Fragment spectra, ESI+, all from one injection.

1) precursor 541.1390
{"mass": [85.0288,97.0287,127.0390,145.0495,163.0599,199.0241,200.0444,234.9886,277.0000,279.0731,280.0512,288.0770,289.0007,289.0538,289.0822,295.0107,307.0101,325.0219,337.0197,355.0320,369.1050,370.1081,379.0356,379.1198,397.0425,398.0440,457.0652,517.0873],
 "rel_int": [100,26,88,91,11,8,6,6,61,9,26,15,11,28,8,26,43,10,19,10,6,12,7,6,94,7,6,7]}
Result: By mass alone: 145.0495 C6H9O4+, 127.0390 C6H7O3+, 85.0288 C4H5O2+. tR 112 s.

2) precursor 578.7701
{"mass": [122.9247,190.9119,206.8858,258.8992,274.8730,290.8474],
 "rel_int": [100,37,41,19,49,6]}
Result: Reads as inorganic or metal-containing ion. (p = 0.80). tR 108 s.

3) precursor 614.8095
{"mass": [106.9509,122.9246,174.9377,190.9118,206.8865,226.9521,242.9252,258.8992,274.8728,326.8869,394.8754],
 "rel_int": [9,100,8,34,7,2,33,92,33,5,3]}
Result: Reads as inorganic or metal-containing ion. (p = 0.80). tR 107 s.

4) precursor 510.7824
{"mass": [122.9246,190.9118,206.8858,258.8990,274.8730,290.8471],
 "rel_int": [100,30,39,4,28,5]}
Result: Reads as inorganic or metal-containing ion. (p = 0.80). tR 107 s.

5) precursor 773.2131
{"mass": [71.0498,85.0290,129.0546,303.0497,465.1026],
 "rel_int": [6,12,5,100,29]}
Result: Likely formula C33H40O21 ([M+H]+, ion C33H41O21+). Likely class: Flavonoids. (p = 1.00). tR 116 s.
Chance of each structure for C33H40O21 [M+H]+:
  CC1OC(OC2C(Oc3c(-c4ccc(O)c(O)c4)oc4cc(OC5OC(CO)C(O)C(O)C5O)cc(O)c4c3=O)OC(CO)C(O)C2O)C(O)C(O)C1O 8%
  CC1OC(OCC2OC(Oc3c(-c4ccc(O)cc4)oc4cc(O)c(OC5OC(CO)C(O)C(O)C5O)c(O)c4c3=O)C(O)C(O)C2O)C(O)C(O)C1O 4%
  CC1OC(OCC2OC(Oc3cc(O)c4c(=O)c(OC5OC(CO)C(O)C(O)C5O)c(-c5ccc(O)c(O)c5)oc4c3)C(O)C(O)C2O)C(O)C(O)C1O 3%
  other 85%

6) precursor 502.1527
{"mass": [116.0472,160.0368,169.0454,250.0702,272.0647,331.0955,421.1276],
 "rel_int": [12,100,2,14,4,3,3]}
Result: Tentative composition C19H29NNaO13+. This ion alone may not settle the call. (p = 0.68). tR 112 s.

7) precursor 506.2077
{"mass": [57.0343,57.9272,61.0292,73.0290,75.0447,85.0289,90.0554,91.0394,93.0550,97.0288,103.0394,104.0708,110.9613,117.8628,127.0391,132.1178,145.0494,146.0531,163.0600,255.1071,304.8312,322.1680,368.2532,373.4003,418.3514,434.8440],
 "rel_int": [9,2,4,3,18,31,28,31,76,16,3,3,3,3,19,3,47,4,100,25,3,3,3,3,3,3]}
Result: Fragment formulas: 163.0600 C6H11O5+, 145.0494 C6H9O4+, 93.0550 C3H9O3+. Tentative composition C18H36NO15+. (p = 0.83). tR 110 s.

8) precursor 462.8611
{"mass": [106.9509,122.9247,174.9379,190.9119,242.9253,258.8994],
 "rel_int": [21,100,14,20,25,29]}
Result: Reads as inorganic or metal-containing ion. (p = 0.80). tR 107 s.

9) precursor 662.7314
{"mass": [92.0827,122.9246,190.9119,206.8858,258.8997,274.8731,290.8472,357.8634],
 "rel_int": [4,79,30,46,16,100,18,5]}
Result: Reads as inorganic or metal-containing ion. (p = 0.80). tR 108 s.

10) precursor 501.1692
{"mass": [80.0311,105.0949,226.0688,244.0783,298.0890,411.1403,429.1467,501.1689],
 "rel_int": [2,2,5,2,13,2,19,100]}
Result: The ion is C19H30N2NaO12+. (p = 0.99). tR 142 s.

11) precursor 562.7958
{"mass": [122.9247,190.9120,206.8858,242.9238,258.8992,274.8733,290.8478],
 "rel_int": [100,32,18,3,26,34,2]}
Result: Reads as inorganic or metal-containing ion. (p = 0.80). tR 107 s.

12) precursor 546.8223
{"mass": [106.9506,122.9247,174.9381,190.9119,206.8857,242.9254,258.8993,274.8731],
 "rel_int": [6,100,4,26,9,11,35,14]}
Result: Reads as inorganic or metal-containing ion. (p = 0.80). tR 107 s.

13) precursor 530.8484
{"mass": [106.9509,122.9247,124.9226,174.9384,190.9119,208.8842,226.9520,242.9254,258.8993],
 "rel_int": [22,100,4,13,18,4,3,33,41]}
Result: Reads as inorganic or metal-containing ion. (p = 0.80). tR 107 s.

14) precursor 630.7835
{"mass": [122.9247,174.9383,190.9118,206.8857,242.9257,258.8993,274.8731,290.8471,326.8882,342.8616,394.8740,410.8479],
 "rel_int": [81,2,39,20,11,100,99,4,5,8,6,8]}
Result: Reads as inorganic or metal-containing ion. (p = 0.80). tR 107 s.

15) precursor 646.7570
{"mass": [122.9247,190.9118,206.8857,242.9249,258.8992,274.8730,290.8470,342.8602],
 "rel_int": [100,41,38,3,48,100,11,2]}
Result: Reads as inorganic or metal-containing ion. (p = 0.80). tR 108 s.

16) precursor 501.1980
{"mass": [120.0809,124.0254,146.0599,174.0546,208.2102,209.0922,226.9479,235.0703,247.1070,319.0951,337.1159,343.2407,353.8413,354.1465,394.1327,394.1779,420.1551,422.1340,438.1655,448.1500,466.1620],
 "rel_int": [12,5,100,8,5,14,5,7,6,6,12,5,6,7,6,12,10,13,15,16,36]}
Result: Neutral losses: H2O + NH3 to 466.1620. By mass alone: 146.0599 C9H8NO+, 120.0809 C8H10N+. tR 151 s.

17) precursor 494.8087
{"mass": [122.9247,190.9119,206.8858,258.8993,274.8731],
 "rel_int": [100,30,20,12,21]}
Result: Reads as inorganic or metal-containing ion. (p = 0.80). tR 107 s.

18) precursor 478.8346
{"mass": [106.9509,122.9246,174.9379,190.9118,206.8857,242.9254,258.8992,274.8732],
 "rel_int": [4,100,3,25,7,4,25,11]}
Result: Reads as inorganic or metal-containing ion. (p = 0.80). tR 108 s.

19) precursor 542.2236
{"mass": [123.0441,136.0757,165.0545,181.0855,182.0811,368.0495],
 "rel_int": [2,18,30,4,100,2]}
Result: Formula candidates: C25H36NO12+ 0.82. If right, neutral C25H32O12, [M+NH4]+. If C25H36NO12+: fragments: 182.0811 C9H12NO3+, 181.0855 C10H13O3+, 165.0545 C9H9O3+. tR 138 s.

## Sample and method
Organism or sample type: Ginkgo biloba
Instrument: Orbitrap Fusion
Setting: botanical garden, adult live plants
Material: leaf
Data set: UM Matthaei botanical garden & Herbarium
